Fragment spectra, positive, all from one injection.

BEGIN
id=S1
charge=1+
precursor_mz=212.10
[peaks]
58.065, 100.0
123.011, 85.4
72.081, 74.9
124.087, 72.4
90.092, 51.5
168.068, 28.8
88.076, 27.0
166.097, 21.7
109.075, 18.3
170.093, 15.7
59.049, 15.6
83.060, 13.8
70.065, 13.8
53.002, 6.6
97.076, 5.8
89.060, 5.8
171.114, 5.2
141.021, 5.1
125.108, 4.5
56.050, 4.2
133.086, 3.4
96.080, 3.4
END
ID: Low-mass fragments fit 97.076 C5H9N2+, 90.092 C4H12NO+, 89.060 C4H9O2+, 88.076 C4H10NO+, 83.060 C4H7N2+, 72.081 C4H10N+, 70.065 C4H8N+, 59.049 C3H7O+, 58.065 C3H8N+. Retention 315 s.

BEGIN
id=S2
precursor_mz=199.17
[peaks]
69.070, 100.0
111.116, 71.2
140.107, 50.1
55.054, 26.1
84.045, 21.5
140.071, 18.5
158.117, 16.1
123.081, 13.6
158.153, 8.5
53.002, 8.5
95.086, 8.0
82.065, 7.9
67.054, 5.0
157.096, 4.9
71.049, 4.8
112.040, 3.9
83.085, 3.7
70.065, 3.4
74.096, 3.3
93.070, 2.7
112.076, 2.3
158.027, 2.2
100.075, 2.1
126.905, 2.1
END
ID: Low-mass fragments fit 140.107 C8H14NO+, 111.116 C8H15+, 95.086 C7H11+, 69.070 C5H9+, 55.054 C4H7+. Retention 315 s.

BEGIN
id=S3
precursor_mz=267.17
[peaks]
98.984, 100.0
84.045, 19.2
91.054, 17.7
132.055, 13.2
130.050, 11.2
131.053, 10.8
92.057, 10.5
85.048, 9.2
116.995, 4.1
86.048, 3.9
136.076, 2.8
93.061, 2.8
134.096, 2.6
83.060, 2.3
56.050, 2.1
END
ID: Low-mass fragments fit 130.050 C5H8NO3+, 91.054 C7H7+, 84.045 C4H6NO+. Possible markers: 91.054 (benzyl or tropylium), 84.045 (glutamate or glutamine fragment). Retention 315 s.

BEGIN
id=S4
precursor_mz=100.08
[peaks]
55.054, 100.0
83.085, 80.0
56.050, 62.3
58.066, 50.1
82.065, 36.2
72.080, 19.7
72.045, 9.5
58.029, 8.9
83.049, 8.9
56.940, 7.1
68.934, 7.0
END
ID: Unassigned. Retention 315 s.

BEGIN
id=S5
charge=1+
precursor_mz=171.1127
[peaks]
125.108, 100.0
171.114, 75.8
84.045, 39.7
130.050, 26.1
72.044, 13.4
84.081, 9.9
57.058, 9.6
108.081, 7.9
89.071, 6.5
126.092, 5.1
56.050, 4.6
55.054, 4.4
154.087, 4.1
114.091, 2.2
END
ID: Low-mass fragments fit 126.092 C7H12NO+, 108.081 C7H10N+, 89.071 C3H9N2O+, 84.081 C5H10N+, 84.045 C4H6NO+, 72.044 C3H6NO+. Possible markers: 84.045 (glutamate or glutamine fragment). Retention 317 s.

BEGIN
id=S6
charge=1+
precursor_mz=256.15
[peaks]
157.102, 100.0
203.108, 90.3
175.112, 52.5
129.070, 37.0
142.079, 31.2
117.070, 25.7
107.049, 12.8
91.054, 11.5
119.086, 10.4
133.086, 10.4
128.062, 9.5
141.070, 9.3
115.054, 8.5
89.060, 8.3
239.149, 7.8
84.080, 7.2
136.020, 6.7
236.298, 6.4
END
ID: Low-mass fragments fit 133.086 C6H13O3+, 89.060 C4H9O2+, 84.080 C5H10N+. Retention 317 s.

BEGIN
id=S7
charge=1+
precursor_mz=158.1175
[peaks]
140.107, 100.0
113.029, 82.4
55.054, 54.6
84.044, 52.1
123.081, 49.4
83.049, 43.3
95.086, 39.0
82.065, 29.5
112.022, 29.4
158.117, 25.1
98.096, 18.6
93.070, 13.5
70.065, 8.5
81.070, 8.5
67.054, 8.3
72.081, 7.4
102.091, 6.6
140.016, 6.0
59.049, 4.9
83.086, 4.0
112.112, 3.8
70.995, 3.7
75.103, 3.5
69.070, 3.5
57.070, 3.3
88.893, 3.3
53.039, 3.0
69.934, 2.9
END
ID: Low-mass fragments fit 140.107 C8H14NO+, 102.091 C5H12NO+, 98.096 C6H12N+, 95.086 C7H11+, 84.044 C4H6NO+, 83.049 C5H7O+, 82.065 C5H8N+, 81.070 C6H9+, 72.081 C4H10N+, 70.065 C4H8N+, 67.054 C5H7+, 55.054 C4H7+. Possible markers: 84.044 (glutamate or glutamine fragment). Retention 317 s.

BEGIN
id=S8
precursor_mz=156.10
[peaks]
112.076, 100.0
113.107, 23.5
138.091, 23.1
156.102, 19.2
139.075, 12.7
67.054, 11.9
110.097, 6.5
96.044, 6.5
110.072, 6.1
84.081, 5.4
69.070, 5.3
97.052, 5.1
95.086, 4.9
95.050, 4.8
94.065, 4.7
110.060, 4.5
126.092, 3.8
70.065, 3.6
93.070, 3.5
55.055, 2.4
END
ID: Low-mass fragments fit 138.091 C8H12NO+, 112.076 C6H10NO+, 96.044 C5H6NO+, 84.081 C5H10N+. Retention 317 s.

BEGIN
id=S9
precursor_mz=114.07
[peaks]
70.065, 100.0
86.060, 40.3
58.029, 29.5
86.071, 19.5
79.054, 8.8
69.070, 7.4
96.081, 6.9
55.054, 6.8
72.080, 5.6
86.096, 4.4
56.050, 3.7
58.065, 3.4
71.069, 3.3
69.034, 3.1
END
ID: Unknown. Retention 318 s.

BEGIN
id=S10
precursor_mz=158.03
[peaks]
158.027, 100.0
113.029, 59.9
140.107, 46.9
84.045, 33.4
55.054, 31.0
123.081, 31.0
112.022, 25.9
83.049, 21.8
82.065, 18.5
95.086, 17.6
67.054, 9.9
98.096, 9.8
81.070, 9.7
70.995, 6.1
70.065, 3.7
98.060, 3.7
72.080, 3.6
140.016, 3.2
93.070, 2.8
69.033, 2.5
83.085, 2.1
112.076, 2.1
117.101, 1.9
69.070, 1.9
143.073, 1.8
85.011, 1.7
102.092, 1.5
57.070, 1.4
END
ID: Unknown. Retention 320 s.

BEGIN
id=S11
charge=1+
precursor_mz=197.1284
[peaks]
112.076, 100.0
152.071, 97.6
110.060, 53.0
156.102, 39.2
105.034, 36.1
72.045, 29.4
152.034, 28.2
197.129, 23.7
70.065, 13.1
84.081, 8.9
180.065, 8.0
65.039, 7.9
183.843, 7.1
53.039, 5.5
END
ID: Low-mass fragments fit 156.102 C8H14NO2+, 112.076 C6H10NO+, 110.060 C6H8NO+, 84.081 C5H10N+, 72.045 C3H6NO+, 70.065 C4H8N+, 65.039 C5H5+, 53.039 C4H5+. Retention 321 s.

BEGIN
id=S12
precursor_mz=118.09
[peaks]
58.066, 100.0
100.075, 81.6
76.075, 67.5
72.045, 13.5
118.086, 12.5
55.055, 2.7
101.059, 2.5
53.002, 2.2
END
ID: No annotation. Retention 323 s.

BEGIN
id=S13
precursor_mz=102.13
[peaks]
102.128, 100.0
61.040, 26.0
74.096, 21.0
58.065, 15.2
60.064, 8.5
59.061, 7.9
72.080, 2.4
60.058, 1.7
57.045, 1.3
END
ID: No confident match or formula. Retention 323 s.

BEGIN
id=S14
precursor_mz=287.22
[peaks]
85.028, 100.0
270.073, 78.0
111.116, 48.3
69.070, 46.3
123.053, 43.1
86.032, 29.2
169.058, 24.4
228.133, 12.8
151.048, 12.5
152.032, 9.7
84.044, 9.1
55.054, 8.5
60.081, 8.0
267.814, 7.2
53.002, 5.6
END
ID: Low-mass fragments fit 111.116 C8H15+, 85.028 C4H5O2+, 84.044 C4H6NO+, 69.070 C5H9+, 60.081 C3H10N+, 55.054 C4H7+. Possible markers: 85.028 (the acylcarnitine marker). Retention 324 s.

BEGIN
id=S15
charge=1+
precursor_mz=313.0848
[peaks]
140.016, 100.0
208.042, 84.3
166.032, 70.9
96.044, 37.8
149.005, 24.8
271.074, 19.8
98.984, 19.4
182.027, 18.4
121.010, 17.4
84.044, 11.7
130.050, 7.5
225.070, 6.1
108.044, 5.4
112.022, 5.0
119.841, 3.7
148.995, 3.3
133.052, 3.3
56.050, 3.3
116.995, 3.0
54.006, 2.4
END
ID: Low-mass fragments fit 130.050 C5H8NO3+, 108.044 C6H6NO+, 96.044 C5H6NO+, 84.044 C4H6NO+. Retention 324 s.

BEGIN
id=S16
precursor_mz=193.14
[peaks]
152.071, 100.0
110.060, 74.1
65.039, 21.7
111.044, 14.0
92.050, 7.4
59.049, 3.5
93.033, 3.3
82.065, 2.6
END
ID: No annotation. Retention 325 s.

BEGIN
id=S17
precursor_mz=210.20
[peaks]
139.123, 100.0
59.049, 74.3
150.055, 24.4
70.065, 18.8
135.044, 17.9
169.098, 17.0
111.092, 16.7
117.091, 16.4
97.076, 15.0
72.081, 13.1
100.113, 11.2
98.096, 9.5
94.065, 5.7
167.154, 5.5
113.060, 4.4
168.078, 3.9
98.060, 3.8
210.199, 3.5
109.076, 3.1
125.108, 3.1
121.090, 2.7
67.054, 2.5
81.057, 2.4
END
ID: Unknown. Retention 325 s.

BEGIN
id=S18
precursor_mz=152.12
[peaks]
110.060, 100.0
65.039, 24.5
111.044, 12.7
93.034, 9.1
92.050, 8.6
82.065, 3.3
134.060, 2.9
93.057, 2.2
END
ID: Low-mass fragments fit 92.050 C6H6N+, 65.039 C5H5+. Retention 327 s.

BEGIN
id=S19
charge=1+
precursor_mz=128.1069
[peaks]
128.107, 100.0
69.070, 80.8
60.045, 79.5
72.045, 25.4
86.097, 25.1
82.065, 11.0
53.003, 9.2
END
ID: Low-mass fragments fit 86.097 C5H12N+, 72.045 C3H6NO+, 69.070 C5H9+. Possible markers: 86.097 (leucine or isoleucine immonium). Retention 329 s.

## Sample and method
Organism or sample type: Homo sapiens
Instrument: Q Exactive
Preparation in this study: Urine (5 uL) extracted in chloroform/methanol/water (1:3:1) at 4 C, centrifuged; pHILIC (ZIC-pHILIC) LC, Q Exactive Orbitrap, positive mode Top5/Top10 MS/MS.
Smoking: NonSmoker
Method: pHILIC, Q Exactive, positive mode MS/MS
Material: urine
Clinical group: resistant hypertension patients
Extract: chloroform/methanol/water (1:3:1)
Dataset: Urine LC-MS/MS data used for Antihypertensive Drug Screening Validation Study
